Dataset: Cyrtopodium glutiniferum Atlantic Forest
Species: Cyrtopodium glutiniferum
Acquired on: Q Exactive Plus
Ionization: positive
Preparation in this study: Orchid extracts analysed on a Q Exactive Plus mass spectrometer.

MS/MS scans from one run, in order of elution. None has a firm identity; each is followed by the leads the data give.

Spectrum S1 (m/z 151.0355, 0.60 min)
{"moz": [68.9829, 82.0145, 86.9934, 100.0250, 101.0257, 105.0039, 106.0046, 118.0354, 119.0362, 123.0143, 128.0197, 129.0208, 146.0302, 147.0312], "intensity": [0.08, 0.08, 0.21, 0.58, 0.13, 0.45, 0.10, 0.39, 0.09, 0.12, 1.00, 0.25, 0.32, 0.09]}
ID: Likely magnesium adduct ion: MgC5H7N2O2+. (p = 0.79)

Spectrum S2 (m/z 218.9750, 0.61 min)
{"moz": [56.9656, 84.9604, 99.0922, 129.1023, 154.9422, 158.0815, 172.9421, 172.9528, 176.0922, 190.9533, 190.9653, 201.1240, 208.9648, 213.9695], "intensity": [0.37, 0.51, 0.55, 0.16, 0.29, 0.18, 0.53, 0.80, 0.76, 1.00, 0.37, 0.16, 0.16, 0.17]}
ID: Likely inorganic or metal-containing ion. (p = 0.80)

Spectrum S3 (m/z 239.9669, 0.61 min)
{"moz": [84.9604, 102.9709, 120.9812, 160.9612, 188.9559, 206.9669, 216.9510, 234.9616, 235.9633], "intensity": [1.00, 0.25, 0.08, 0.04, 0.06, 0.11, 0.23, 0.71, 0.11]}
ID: Likely inorganic or metal-containing ion. (p = 0.80)

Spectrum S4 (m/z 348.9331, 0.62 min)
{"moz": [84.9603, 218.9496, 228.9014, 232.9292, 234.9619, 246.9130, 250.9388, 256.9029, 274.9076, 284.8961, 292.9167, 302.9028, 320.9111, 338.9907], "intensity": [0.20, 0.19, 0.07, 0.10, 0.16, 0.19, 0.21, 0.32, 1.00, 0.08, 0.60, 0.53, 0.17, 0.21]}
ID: Likely inorganic or metal-containing ion. (p = 0.80)

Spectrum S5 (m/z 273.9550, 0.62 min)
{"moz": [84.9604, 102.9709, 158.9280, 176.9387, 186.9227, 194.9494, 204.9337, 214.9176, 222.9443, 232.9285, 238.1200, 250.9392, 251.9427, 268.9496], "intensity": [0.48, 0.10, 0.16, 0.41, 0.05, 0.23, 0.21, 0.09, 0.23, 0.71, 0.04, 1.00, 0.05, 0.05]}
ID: Likely inorganic or metal-containing ion. (p = 0.80)

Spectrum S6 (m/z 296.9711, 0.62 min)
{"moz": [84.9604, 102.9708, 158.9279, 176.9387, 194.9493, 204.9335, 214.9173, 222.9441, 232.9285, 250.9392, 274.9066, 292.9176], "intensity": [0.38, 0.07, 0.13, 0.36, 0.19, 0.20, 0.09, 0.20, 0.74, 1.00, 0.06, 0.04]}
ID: Likely inorganic or metal-containing ion. (p = 0.80)

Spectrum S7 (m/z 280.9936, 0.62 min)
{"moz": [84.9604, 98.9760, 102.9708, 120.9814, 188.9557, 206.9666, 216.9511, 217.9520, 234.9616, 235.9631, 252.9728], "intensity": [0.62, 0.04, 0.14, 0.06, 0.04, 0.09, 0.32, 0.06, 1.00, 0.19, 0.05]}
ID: Likely inorganic or metal-containing ion. (p = 0.80)

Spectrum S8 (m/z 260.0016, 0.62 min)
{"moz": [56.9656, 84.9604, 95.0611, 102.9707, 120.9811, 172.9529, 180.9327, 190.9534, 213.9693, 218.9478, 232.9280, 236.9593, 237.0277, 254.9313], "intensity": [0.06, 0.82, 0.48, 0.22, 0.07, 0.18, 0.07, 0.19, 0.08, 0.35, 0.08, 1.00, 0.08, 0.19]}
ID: Likely inorganic or metal-containing ion. (p = 0.80)

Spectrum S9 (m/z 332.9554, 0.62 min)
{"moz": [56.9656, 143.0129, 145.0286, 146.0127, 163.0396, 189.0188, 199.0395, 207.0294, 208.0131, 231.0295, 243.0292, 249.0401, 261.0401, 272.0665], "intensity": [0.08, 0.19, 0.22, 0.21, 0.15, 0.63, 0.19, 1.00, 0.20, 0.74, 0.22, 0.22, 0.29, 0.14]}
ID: Likely metal adduct ion. (p = 0.64)

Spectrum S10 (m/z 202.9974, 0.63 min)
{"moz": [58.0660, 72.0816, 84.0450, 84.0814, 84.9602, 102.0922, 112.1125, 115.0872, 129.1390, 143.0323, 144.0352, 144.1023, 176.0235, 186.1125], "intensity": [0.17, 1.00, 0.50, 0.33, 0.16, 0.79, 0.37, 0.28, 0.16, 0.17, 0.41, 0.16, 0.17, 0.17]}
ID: Not annotated.

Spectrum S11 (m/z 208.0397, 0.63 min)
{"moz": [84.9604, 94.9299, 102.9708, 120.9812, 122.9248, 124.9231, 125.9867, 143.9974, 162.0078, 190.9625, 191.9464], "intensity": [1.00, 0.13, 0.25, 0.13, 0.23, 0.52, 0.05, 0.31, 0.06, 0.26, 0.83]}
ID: Likely inorganic or metal-containing ion. (p = 0.65)

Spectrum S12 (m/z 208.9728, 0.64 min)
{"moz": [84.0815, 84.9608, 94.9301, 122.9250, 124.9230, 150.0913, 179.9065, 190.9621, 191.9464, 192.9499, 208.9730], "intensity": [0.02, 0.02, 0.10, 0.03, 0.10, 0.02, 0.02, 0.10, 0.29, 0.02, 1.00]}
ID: Likely inorganic or metal-containing ion. (p = 0.80)

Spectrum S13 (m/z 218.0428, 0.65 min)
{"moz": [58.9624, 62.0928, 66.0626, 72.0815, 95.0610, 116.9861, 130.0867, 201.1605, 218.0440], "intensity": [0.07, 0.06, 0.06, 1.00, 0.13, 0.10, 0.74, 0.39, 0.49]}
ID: No annotation.

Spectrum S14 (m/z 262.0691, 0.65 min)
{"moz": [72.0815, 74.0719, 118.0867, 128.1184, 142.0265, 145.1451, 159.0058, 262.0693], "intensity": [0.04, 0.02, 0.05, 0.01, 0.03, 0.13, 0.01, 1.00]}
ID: Best ion formula, uncertain: C8H17KNO6+. Another ion of the same compound would help confirm this.

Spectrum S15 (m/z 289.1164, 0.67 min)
{"moz": [69.0341, 71.0497, 81.0342, 85.0292, 97.0291, 99.0446, 109.0289, 127.0394, 128.0429, 140.0227, 145.0494, 191.0392, 200.0446, 249.0470], "intensity": [0.07, 0.05, 0.17, 0.13, 0.13, 0.15, 0.23, 1.00, 0.08, 0.04, 0.05, 0.08, 0.41, 0.07], "annotation": ["C4H5O+", "C4H7O+", "C5H5O+", "C4H5O2+", "C5H5O2+", "C5H7O2+", "C6H5O2+", "C6H7O3+", "", "", "C6H9O4+", "", "", ""]}
ID: C10H22KN2O5+; most likely C10H22N2O5 as [M+K]+. No structure assigned. Another ion of the same compound would help confirm this. (p = 0.82)

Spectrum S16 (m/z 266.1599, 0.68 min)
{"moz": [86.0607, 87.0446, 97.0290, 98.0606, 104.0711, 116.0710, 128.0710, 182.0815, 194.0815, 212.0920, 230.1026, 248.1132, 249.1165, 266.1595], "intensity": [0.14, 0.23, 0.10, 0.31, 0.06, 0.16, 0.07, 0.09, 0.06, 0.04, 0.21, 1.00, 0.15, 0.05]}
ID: The ion is C11H24NO6+. Some main peaks are unassigned, so the spectrum may be mixed.

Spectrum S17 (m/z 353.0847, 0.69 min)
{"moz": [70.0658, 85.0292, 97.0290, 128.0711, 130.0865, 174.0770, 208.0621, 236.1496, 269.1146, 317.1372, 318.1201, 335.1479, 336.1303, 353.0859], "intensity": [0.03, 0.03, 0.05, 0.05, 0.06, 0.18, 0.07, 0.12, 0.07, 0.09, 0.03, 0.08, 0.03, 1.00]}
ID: Small ions: 174.0770 C7H12NO4+, 130.0865 C6H12NO2+, 128.0711 C6H10NO2+, 97.0290 C5H5O2+, 85.0292 C4H5O2+, 70.0658 C4H8N+.

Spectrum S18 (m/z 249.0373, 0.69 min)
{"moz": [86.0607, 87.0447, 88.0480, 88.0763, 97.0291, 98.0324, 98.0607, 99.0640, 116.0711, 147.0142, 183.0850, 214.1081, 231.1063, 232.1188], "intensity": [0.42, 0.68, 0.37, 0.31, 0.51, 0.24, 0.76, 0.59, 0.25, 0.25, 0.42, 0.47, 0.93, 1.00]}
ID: Small ions: 116.0711 C5H10NO2+, 98.0607 C5H8NO+, 97.0291 C5H5O2+, 88.0763 C4H10NO+, 87.0447 C4H7O2+, 86.0607 C4H8NO+.

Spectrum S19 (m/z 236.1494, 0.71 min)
{"moz": [58.0660, 59.0738, 60.0816, 72.0815, 86.0607, 87.0447, 97.0290, 98.0607, 165.1026, 182.0816, 200.0921, 218.1028, 219.1060, 236.1498], "intensity": [0.10, 0.05, 0.04, 0.09, 0.07, 0.13, 0.07, 0.06, 0.10, 0.07, 0.08, 0.28, 0.05, 1.00], "annotation": ["C3H8N+", "", "C3H10N+", "C4H10N+", "C4H8NO+", "C4H7O2+", "C5H5O2+", "C5H8NO+", "", "", "", "", "", "C10H22NO5+ (precursor)"]}
ID: C10H22NO5+; most likely C10H21NO5 as [M+H]+. No structure assigned. This scan alone may not settle the call. (p = 0.91)

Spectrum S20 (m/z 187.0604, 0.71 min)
{"moz": [69.0343, 81.0342, 82.0658, 85.0291, 99.0447, 109.0290, 124.0762, 127.0394, 128.0711, 141.1026, 142.0867, 170.0639, 170.0815, 187.0605], "intensity": [0.48, 0.70, 0.50, 0.94, 0.19, 0.17, 0.19, 0.41, 0.40, 0.30, 0.21, 0.17, 0.29, 1.00], "annotation": ["C4H5O+", "C5H5O+", "", "C4H5O2+", "C5H7O2+", "C6H5O2+", "", "C6H7O3+", "", "", "", "", "", "C8H11O5+ (precursor)"]}
ID: Best ion formula, uncertain: C8H11O5+. (p = 0.79).
Possible structures for C8H12O6 [M+H-H2O]+ (probability): 0.08 CC(=O)OC1C2OCC(O2)C(O)C1O | 0.06 CC(=O)OC1C(O)C2COC(O2)C1O | 0.86 not listed

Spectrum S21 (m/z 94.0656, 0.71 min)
{"moz": [54.0347, 67.0550, 68.0503, 79.0424, 94.0658], "intensity": [0.01, 0.02, 0.08, 0.01, 1.00], "annotation": ["C3H4N+", "C5H7+", "C4H6N+", "C5H5N+•", "C6H8N+ (precursor)"]}
ID: Best ion formula, uncertain: C6H8N+. (p = 0.83)

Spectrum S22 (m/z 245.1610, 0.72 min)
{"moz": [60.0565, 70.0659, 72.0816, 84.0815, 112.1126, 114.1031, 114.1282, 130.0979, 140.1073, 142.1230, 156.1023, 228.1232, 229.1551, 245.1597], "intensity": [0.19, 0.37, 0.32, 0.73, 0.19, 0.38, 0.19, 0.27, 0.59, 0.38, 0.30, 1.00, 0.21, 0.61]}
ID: Tentative formulas, best first: C10H21N4O3+ 0.46. Small ions: 156.1023 C8H14NO2+, 142.1230 C8H16NO+, 140.1073 C8H14NO+, 130.0979 C5H12N3O+, 114.1282 C7H16N+, 114.1031 C5H12N3+, 112.1126 C7H14N+, 84.0815 C5H10N+, 72.0816 C4H10N+, 70.0659 C4H8N+.

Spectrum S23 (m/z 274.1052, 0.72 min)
{"moz": [70.0659, 72.0815, 84.0815, 95.0609, 112.0762, 113.0714, 114.0918, 138.0552, 187.0371, 199.0715, 209.1288, 256.1302, 257.1510, 274.1064], "intensity": [0.46, 0.12, 0.17, 0.16, 0.29, 1.00, 0.27, 0.13, 0.31, 0.08, 0.41, 0.14, 0.09, 0.45], "annotation": ["C4H8N+", "C4H10N+", "C5H10N+", "", "C6H10NO+", "", "C6H12NO+", "C7H8NO2+", "C6H12KO4+", "", "", "", "", "C10H21KNO5+ (precursor)"]}
ID: Best ion formula, uncertain: C10H21KNO5+. Another ion of the same compound would help confirm this. (p = 0.65)

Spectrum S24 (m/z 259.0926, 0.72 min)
{"moz": [70.0659, 72.0815, 74.0720, 97.0290, 116.0710, 127.0505, 128.0710, 140.1072, 142.1229, 144.1133, 211.0717, 214.1076, 232.1182, 242.1025], "intensity": [0.75, 0.35, 0.34, 0.74, 0.49, 0.45, 0.70, 0.76, 0.46, 0.46, 0.34, 0.47, 0.38, 1.00], "annotation": ["C4H8N+", "C4H10N+", "", "C5H5O2+", "C5H10NO2+", "C5H7N2O2+", "C6H10NO2+", "C8H14NO+", "", "", "C9H11N2O4+", "", "", ""]}
ID: Best ion formula, uncertain: C10H15N2O6+. This scan alone may not settle the call. (p = 0.82).
Possible structures for C10H14N2O6 [M+H]+ (probability): 0.07 CC1(O)CN2C(=NC1=O)OC1C(O)C(CO)OC12 | 0.03 O=C(O)CCC1N=C(O)C(CCC(=O)O)N=C1O | 0.90 not listed

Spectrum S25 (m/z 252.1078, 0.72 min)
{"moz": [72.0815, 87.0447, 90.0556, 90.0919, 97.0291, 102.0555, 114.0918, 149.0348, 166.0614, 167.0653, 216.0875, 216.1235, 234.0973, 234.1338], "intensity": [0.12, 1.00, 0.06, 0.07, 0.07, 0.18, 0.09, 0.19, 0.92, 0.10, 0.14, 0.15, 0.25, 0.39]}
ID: Precursor loses H2O to 234.0973, 2 H2O to 216.0875. Small ions: 166.0614 C7H8N3O2+, 149.0348 C7H5N2O2+, 114.0918 C6H12NO+, 102.0555 C4H8NO2+, 97.0291 C5H5O2+, 90.0919 C4H12NO+, 90.0556 C3H8NO2+, 87.0447 C4H7O2+, 72.0815 C4H10N+.

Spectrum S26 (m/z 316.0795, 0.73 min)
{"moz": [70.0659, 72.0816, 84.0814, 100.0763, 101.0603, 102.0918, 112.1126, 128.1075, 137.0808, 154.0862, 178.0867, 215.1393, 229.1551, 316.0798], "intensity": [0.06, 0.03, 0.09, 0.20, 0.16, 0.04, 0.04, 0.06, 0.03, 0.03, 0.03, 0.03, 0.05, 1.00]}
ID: Tentative formulas, best first: C9H19NO9P+ 0.49; C11H19KNO7+ 0.11; C14H15NNaO6+ 0.09. Small ions: 128.1075 C7H14NO+, 112.1126 C7H14N+, 102.0918 C5H12NO+, 101.0603 C5H9O2+, 100.0763 C5H10NO+, 84.0814 C5H10N+, 70.0659 C4H8N+.

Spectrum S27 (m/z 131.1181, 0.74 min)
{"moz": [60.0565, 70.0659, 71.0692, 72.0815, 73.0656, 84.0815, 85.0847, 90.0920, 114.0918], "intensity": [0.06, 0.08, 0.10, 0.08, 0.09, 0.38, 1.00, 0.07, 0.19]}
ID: The ion is C6H15N2O+. Some main peaks are unassigned, so the spectrum may be mixed.

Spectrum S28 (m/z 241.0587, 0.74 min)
{"moz": [82.0662, 87.0446, 96.0449, 97.0292, 108.0447, 110.0717, 137.0710, 151.1230, 152.0707, 155.0820, 156.0768, 182.0819, 223.1077, 224.0915], "intensity": [0.15, 0.68, 0.71, 0.16, 0.29, 0.32, 0.17, 0.25, 1.00, 0.17, 0.19, 0.20, 0.16, 0.32], "annotation": ["C5H8N+", "C4H7O2+", "C5H6NO+", "C5H5O2+", "C6H6NO+", "", "C7H9N2O+", "", "C8H10NO2+", "C7H11N2O2+", "", "", "", ""]}
ID: C8H14KN2O4+; most likely C8H14N2O4 as [M+K]+. No structure assigned. Class: Carboxylic acids and derivatives. Another ion of the same compound would help confirm this. (p = 0.89)

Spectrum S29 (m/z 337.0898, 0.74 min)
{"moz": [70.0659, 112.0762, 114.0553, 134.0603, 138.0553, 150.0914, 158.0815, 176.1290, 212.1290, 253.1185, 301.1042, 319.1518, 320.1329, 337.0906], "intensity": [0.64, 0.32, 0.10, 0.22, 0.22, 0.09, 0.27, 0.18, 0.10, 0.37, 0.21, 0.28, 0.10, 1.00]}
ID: Small ions: 158.0815 C7H12NO3+, 138.0553 C7H8NO2+, 134.0603 C8H8NO+, 114.0553 C5H8NO2+, 112.0762 C6H10NO+, 70.0659 C4H8N+.
